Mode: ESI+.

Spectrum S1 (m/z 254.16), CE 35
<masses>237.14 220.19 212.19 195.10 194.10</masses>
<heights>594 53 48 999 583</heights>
Best ion formula, uncertain: C11H20N5O2+. The call may need more than this one scan. Retention 1245 s.

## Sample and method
Listed for the study as a whole: food metagenome, blank sample
MS platform: LTQ-FT (Thermo Fisher Scientific)
Sample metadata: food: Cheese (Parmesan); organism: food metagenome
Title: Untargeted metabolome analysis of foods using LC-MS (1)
